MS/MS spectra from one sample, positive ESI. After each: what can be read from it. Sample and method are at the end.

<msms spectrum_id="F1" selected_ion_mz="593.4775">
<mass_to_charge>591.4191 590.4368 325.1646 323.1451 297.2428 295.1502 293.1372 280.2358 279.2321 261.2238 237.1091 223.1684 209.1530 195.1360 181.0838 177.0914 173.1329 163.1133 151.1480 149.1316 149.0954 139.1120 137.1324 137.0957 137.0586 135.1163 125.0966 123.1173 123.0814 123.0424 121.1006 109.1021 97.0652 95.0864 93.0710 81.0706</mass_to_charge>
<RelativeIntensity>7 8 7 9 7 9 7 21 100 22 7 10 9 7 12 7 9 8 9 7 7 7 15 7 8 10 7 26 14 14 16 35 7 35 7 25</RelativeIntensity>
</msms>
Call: Ion formula probably C36H65O6+. Elutes at 393 s.
Peaks:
- 81.0706: C6H9+
- 93.0710: C7H9+
- 95.0864: C7H11+
- 97.0652: C6H9O+
- 109.1021: C8H13+
- 121.1006: C9H13+
- 123.1173: C9H15+
- 125.0966: C8H13O+
- 135.1163: C10H15+
- 137.0957: C9H13O+
- 137.1324: C10H17+
- 139.1120: C9H15O+
- 151.1480: C11H19+
- 173.1329: C13H17+
- 177.0914: C11H13O2+
- 279.2321: C18H31O2+
- 297.2428: C18H33O3+
- 325.1646: C17H25O6+

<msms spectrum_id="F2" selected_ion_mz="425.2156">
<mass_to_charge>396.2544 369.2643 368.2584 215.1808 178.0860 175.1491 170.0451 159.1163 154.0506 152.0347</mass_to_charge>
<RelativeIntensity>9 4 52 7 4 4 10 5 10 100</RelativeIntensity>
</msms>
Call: The ion is C20H34NaO8+. This scan alone may not settle the call. Much of the strong signal is not assigned to this ion. Elutes at 396 s.

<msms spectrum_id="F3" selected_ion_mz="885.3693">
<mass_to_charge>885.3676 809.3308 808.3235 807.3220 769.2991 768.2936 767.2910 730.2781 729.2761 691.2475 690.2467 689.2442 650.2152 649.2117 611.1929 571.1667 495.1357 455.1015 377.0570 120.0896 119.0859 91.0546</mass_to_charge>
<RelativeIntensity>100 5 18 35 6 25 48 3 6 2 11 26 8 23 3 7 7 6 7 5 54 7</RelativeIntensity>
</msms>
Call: Tentatively CC(C)(c1ccccc1)c1ccc(OP2(=O)OCC3(CO2)COP(=O)(Oc2ccc(C(C)(C)c4ccccc4)cc2C(C)(C)c2ccccc2)OC3)c(C(C)(C)c2ccccc2)c1 (C53H58O8P2, [M+H]+). Elutes at 399 s.
Peaks:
- 91.0546: C7H7+
- 119.0859: C9H11+
- 377.0570: C14H19O8P2+
- 611.1929: C39H33O3P2+
- 649.2117: C35H39O8P2+
- 689.2442: C38H43O8P2+
- 729.2761: C41H47O8P2+
- 767.2910: C44H49O8P2+
- 768.2936: C51H46O3P2+•
- 807.3220: C47H53O8P2+
- 885.3676: precursor
Structure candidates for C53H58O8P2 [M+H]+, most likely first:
- CC(C)(c1ccccc1)c1ccc(OP2(=O)OCC3(CO2)COP(=O)(Oc2ccc(C(C)(C)c4ccccc4)cc2C(C)(C)c2ccccc2)OC3)c(C(C)(C)c2ccccc2)c1 (0.55)
- other (0.45)

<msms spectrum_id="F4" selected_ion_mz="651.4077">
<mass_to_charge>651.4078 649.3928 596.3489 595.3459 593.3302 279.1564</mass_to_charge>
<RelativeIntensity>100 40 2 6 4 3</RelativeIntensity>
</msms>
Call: Precursor loses C4H8 to 595.3459. Formula candidates: C31H59N2O12+ (82% of fragment height). Elutes at 401 s.

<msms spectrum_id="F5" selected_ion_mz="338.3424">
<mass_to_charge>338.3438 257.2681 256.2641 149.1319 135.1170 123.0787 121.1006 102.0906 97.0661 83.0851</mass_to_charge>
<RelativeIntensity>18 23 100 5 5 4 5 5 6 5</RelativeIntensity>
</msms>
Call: C22H44NO+; most likely C22H43NO as [M+H]+. No structure assigned. This scan alone may not settle the call. Elutes at 404 s.
Peaks:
- 83.0851: C6H11+
- 102.0906: C5H12NO+
- 121.1006: C9H13+
- 135.1170: C10H15+
- 149.1319: C11H17+
- 256.2641: C16H34NO+
- 338.3438: precursor

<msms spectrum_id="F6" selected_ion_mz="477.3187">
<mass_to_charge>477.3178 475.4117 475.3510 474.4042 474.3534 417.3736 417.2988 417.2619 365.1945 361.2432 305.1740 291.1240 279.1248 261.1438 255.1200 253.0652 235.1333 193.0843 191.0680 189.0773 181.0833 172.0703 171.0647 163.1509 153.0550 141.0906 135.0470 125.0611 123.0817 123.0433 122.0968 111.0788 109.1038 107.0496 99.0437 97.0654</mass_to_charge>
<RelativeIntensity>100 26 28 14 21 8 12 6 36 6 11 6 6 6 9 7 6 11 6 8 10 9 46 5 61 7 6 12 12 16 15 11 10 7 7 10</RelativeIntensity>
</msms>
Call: C26H46NaO6+; most likely C26H46O6 as [M+Na]+. No structure assigned. This scan alone may not settle the call. Elutes at 405 s.
Peaks:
- 97.0654: C6H9O+
- 99.0437: C5H7O2+
- 107.0496: C7H7O+
- 111.0788: C5H12NaO+
- 141.0906: C8H13O2+
- 153.0550: C8H9O3+
- 171.0647: C8H11O4+
- 181.0833: C8H14NaO3+
- 191.0680: C9H12NaO3+
- 193.0843: C9H14NaO3+
- 235.1333: C14H19O3+
- 255.1200: C11H20NaO5+
- 305.1740: C16H26NaO4+
- 365.1945: C18H30NaO6+
- 417.2619: C23H38NaO5+
- 417.2988: C24H42NaO4+
- 477.3178: precursor

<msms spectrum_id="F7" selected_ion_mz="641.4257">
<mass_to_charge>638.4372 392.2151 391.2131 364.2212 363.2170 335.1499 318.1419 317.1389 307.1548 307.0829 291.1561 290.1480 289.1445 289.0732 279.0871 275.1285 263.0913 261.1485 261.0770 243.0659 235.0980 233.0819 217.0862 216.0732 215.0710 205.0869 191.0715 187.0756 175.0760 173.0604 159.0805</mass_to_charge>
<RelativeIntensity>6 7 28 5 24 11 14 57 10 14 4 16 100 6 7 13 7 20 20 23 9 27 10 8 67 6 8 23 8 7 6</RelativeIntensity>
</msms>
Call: Ion formula probably C35H61O10+. This ion alone may not settle the call. Elutes at 409 s.
Peaks:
- 159.0805: C11H11O+
- 173.0604: C11H9O2+
- 175.0760: C11H11O2+
- 187.0756: C12H11O2+
- 191.0715: C11H11O3+
- 205.0869: C12H13O3+
- 215.0710: C13H11O3+
- 217.0862: C13H13O3+
- 233.0819: C13H13O4+
- 235.0980: C13H15O4+
- 243.0659: C14H11O4+
- 261.0770: C14H13O5+
- 261.1485: C16H21O3+
- 263.0913: C14H15O5+
- 275.1285: C16H19O4+
- 279.0871: C14H15O6+
- 289.1445: C17H21O4+
- 307.0829: C15H15O7+
- 307.1548: C17H23O5+
- 317.1389: C18H21O5+
- 335.1499: C18H23O6+
- 363.2170: C21H31O5+

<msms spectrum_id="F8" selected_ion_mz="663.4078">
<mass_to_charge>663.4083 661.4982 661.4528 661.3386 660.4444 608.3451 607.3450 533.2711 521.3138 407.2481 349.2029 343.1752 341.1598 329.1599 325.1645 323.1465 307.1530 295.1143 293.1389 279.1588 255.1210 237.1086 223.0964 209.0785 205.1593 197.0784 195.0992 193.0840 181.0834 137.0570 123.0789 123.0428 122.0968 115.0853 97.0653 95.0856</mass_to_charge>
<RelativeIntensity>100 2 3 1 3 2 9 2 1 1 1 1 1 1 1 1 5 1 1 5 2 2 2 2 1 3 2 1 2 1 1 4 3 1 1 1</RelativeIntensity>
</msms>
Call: C35H60NaO10+; most likely C35H60O10 as [M+Na]+. No structure assigned. This scan alone may not settle the call. Elutes at 410 s.
Peaks:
- 95.0856: C7H11+
- 97.0653: C6H9O+
- 137.0570: C6H10NaO2+
- 181.0834: C8H14NaO3+
- 193.0840: C9H14NaO3+
- 195.0992: C9H16NaO3+
- 197.0784: C8H14NaO4+
- 205.1593: C14H21O+
- 209.0785: C9H14NaO4+
- 223.0964: C12H15O4+
- 255.1210: C11H20NaO5+
- 279.1588: C16H23O4+
- 293.1389: C16H21O5+
- 307.1530: C15H24NaO5+
- 323.1465: C15H24NaO6+
- 325.1645: C17H25O6+
- 329.1599: C16H25O7+
- 341.1598: C17H25O7+
- 343.1752: C17H27O7+
- 349.2029: C20H29O5+
- 521.3138: C29H45O8+
- 607.3450: C31H52NaO10+
- 663.4083: precursor

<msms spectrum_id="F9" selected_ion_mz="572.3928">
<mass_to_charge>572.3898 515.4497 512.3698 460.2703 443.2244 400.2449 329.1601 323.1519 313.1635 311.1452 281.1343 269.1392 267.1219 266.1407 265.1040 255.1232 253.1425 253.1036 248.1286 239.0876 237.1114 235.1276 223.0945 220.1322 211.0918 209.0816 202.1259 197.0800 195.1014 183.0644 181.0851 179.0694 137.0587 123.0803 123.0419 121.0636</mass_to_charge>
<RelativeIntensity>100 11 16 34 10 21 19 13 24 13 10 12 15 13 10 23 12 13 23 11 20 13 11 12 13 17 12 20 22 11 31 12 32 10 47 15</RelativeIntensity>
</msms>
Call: Unknown. Elutes at 410 s.

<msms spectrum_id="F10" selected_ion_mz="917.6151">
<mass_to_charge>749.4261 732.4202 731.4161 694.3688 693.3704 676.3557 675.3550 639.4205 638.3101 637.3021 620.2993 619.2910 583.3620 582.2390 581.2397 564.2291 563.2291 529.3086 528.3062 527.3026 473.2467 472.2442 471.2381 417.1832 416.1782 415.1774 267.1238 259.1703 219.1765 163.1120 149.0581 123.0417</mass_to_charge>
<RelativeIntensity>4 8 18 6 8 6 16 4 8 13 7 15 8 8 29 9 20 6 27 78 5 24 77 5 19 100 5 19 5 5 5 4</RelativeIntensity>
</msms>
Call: [M+H]+ of C56H84O10, probably CC(C)(C)c1cc(CCC(=O)OCC(CO)(COC(=O)CCc2cc(C(C)(C)C)c(O)c(C(C)(C)C)c2)COC(=O)CCc2cc(C(C)(C)C)c(O)c(C(C)(C)C)c2)cc(C(C)(C)C)c1O. Elutes at 421 s.
Peaks:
- 163.1120: C11H15O+
- 259.1703: C17H23O2+
- 267.1238: C14H19O5+
- 415.1774: C23H27O7+
- 471.2381: C27H35O7+
- 527.3026: C31H43O7+
- 563.2291: C32H35O9+
- 581.2397: C32H37O10+
- 619.2910: C36H43O9+
- 637.3021: C36H45O10+
- 675.3550: C40H51O9+
- 731.4161: C44H59O9+
- 749.4261: C44H61O10+
Structure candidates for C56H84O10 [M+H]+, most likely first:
- CC(C)(C)c1cc(CCC(=O)OCC(CO)(COC(=O)CCc2cc(C(C)(C)C)c(O)c(C(C)(C)C)c2)COC(=O)CCc2cc(C(C)(C)C)c(O)c(C(C)(C)C)c2)cc(C(C)(C)C)c1O (0.71)
- other (0.29)

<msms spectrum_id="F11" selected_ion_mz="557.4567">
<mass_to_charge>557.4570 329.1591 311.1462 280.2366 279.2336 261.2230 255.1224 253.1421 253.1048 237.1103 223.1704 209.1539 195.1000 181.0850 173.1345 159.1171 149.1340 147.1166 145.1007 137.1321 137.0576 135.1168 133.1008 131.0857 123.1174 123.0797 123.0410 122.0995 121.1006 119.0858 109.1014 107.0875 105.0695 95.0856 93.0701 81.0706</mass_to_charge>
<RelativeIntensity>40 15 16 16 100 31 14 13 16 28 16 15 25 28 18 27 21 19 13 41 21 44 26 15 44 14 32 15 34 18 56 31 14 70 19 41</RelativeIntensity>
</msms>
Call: Ion formula probably C36H61O4+. Elutes at 429 s.
Peaks:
- 81.0706: C6H9+
- 93.0701: C7H9+
- 95.0856: C7H11+
- 105.0695: C8H9+
- 109.1014: C8H13+
- 119.0858: C9H11+
- 121.1006: C9H13+
- 123.1174: C9H15+
- 131.0857: C10H11+
- 133.1008: C10H13+
- 135.1168: C10H15+
- 137.1321: C10H17+
- 145.1007: C11H13+
- 147.1166: C11H15+
- 159.1171: C12H15+
- 209.1539: C13H21O2+
- 223.1704: C14H23O2+
- 557.4570: precursor

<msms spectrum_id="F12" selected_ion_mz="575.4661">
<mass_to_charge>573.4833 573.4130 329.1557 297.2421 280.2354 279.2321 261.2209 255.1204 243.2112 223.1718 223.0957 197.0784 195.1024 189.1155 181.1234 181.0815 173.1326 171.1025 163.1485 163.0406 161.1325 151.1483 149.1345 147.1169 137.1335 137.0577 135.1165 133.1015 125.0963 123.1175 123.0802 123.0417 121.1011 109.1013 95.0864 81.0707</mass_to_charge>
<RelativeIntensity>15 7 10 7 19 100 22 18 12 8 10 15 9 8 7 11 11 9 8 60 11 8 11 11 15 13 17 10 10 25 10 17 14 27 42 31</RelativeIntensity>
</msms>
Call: Ion formula probably C36H63O5+. The call may need more than this one scan. Elutes at 429 s.
Peaks:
- 81.0707: C6H9+
- 95.0864: C7H11+
- 109.1013: C8H13+
- 121.1011: C9H13+
- 123.1175: C9H15+
- 125.0963: C8H13O+
- 133.1015: C10H13+
- 135.1165: C10H15+
- 137.1335: C10H17+
- 147.1169: C11H15+
- 151.1483: C11H19+
- 161.1325: C12H17+
- 163.1485: C12H19+
- 171.1025: C9H15O3+
- 173.1326: C13H17+
- 181.1234: C11H17O2+
- 195.1024: C11H15O3+
- 243.2112: C18H27+
- 261.2209: C18H29O+
- 279.2321: C18H31O2+

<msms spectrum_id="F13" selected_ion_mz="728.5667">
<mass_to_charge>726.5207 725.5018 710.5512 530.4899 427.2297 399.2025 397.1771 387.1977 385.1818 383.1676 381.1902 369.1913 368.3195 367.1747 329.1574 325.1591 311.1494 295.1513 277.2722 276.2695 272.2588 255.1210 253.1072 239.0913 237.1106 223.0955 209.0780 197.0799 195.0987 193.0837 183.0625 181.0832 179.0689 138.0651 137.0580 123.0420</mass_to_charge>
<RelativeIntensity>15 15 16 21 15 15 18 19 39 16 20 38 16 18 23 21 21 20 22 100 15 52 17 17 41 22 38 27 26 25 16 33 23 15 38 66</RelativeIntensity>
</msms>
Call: The ion is C41H78NO9+. This scan alone may not settle the call. Elutes at 432 s.

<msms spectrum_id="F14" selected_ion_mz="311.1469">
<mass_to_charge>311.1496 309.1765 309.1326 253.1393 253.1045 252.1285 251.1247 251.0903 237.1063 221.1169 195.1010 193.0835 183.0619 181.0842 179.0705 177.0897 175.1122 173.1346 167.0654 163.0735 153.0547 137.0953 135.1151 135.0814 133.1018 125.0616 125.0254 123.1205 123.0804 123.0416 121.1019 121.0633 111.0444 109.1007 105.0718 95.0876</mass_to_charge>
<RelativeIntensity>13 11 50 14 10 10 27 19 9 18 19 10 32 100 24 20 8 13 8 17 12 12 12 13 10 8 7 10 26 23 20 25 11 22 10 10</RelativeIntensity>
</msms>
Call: Ion formula probably C14H24NaO6+. Elutes at 433 s.
Peaks:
- 109.1007: C8H13+
- 111.0444: C6H7O2+
- 121.0633: C6H10NaO+
- 121.1019: C9H13+
- 133.1018: C10H13+
- 135.0814: C9H11O+
- 153.0547: C8H9O3+
- 163.0735: C8H12NaO2+
- 175.1122: C12H15O+
- 177.0897: C9H14NaO2+
- 181.0842: C8H14NaO3+
- 193.0835: C9H14NaO3+
- 221.1169: C13H17O3+
- 251.0903: C11H16NaO5+
- 253.1045: C11H18NaO5+
- 311.1496: precursor

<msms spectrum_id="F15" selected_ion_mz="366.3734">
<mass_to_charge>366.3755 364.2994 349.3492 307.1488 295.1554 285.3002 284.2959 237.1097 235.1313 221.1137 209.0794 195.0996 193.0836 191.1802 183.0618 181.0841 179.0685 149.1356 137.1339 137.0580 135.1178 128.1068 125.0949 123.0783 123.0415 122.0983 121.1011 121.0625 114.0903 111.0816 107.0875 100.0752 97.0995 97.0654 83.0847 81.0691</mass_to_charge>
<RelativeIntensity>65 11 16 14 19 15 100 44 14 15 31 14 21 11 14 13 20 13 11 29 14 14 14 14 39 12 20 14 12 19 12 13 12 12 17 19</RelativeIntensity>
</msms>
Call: The ion is C24H48NO+. This scan alone may not settle the call. Elutes at 438 s.

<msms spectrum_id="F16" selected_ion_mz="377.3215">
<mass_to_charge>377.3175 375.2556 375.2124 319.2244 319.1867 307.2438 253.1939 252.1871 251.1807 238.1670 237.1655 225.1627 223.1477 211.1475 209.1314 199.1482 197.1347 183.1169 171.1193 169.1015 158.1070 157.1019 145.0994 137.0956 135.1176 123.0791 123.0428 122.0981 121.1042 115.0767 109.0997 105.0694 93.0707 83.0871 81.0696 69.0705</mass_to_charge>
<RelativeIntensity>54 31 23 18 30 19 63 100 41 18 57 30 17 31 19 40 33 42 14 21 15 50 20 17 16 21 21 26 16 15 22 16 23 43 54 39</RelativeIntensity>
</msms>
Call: Low-mass fragments fit 169.1015 C13H13+, 157.1019 C12H13+, 135.1176 C10H15+, 81.0696 C6H9+, 69.0705 C5H9+. Elutes at 439 s.

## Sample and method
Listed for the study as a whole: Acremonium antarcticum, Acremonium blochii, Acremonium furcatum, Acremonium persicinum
Acquired on: impact HD
Preparation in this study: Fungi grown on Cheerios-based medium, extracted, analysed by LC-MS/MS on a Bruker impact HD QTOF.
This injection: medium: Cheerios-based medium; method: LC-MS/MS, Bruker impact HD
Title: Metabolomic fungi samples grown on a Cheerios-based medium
Tags: Metabolomic, fungi, Microbes, Cheerios
